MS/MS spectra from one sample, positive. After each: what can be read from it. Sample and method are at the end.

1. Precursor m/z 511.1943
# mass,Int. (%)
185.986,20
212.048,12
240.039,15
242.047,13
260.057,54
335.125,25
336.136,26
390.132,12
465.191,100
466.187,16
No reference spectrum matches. Ranked ion formulas (unconfirmed): C23H31N2O11+, score 0.17. Precursor loses CH2O2 to 465.191. It comes off at 66 s.

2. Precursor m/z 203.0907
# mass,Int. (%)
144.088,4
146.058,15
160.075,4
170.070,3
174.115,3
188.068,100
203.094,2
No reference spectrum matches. Ranked ion formulas (unconfirmed): C9H15O5+, score 0.38. It comes off at 76 s.

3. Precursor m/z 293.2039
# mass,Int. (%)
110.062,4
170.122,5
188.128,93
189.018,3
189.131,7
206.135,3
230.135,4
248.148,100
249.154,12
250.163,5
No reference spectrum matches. Ranked ion formulas (unconfirmed): C13H29N2O5+, score 0.08. Precursor loses C2H7N to 248.148. It comes off at 144 s.

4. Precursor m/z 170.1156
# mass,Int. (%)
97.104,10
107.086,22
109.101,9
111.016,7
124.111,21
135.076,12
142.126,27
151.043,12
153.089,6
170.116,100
Tentative composition C9H16NO2+. This ion alone may not settle the call. It comes off at 154 s.

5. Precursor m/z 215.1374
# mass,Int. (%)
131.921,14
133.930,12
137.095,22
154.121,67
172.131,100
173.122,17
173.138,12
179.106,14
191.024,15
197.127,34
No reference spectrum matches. No confident formula. Precursor loses H2O to 197.127, HNCO to 172.131. It comes off at 157 s.

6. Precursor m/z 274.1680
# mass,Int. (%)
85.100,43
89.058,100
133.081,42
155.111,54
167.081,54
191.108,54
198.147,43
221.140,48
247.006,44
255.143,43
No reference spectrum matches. No confident formula. Low-mass fragments fit 85.100 C6H13+. It comes off at 173 s.

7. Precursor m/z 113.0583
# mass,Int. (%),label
83.056,6,
95.048,26,C6H7O+ (H2O lost)
95.085,14,
113.059,100,C6H9O2+ (precursor)
Likely formula C6H8O2 ([M+H]+, ion C6H9O2+). A better scan would help confirm this. It comes off at 176 s.
Ranked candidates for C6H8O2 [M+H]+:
2-Hydroxy-3-methyl-2-cyclopenten-1-one, CC1=C(O)C(=O)CC1 (0.14)
1,2-Cyclohexanedione, O=C1CCCCC1=O (0.10)
Parasorbic acid, CC1CC=CC(=O)O1 (0.05)
3-hydroxycyclohex-2-enone, O=C1C=C(O)CCC1 (0.03)
not listed (0.68)

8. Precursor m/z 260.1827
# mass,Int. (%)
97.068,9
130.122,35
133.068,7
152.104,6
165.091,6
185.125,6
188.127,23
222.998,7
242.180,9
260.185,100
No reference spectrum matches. Ranked ion formulas (unconfirmed): C13H26NO4+, score 0.12. It comes off at 195 s.

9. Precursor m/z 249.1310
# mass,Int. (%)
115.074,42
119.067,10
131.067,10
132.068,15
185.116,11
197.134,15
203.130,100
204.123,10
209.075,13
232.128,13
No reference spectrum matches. Ranked ion formulas (unconfirmed): C11H21O6+, score 0.40. Precursor loses CH2O2 + H2O to 185.116. It comes off at 198 s.

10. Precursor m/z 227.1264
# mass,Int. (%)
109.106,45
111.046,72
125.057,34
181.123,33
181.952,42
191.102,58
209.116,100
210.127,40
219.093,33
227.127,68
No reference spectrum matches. No confident formula. Precursor loses H2O to 209.116. It comes off at 202 s.

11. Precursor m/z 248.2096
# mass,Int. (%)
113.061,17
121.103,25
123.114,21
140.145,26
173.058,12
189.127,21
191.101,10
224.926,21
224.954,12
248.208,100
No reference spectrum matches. No confident formula. Low-mass fragments fit 140.145 C9H18N+. It comes off at 211 s.

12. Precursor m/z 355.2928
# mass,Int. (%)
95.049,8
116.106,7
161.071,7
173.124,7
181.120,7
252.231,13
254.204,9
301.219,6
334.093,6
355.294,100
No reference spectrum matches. Ranked ion formulas (unconfirmed): C20H39N2O3+, score 0.47. It comes off at 213 s.

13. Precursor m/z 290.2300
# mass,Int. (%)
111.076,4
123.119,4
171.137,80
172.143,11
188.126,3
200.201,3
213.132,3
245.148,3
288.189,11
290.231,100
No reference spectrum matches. Ranked ion formulas (unconfirmed): C15H32NO4+, score 0.13. It comes off at 217 s.

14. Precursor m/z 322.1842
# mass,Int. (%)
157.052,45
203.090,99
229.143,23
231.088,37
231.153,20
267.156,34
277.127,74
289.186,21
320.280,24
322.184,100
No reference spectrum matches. No confident formula. Precursor loses C2H7N to 277.127. It comes off at 231 s.

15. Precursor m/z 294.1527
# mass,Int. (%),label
115.037,9,C5H7O3+
157.048,88,C7H9O4+
158.053,11,
185.045,6,
203.089,100,C9H15O5+ (C3H9NO2 lost)
204.092,14,
205.093,5,
231.084,27,C10H15O6+ (C2H9NO lost)
247.171,5,
277.128,40,C12H21O7+ (NH3 lost)
[M+NH4]+ of C12H20O7; a weak lead is Triethyl citrate, CCOC(=O)CC(O)(CC(=O)OCC)C(=O)OCC or something close to it. It comes off at 231 s.
Ranked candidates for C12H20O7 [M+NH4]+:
Triethyl citrate, CCOC(=O)CC(O)(CC(=O)OCC)C(=O)OCC (0.45)
CCOC(=O)C1OC(C)(OCC)OC1C(=O)OCC (0.12)
CCOC(=O)C(O)C1CCC(C(O)C(=O)OCC)O1 (0.08)
triethyl 1-hydroxypropane-1,2,3-tricarboxylate, CCOC(=O)CC(C(=O)OCC)C(O)C(=O)OCC (0.07)
diethyl 3-hydroxy-3-(2-methoxyacetyl)pentanedioate, CCOC(=O)CC(O)(CC(=O)OCC)C(=O)COC (0.05)
not listed (0.23)

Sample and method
Sample origin: Homo sapiens
Acquired on: maXis
Preparation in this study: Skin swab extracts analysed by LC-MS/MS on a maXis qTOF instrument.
This injection: material: skin swab extract
Title: skin swabs
Keywords: skin swabs, lesions
MassIVE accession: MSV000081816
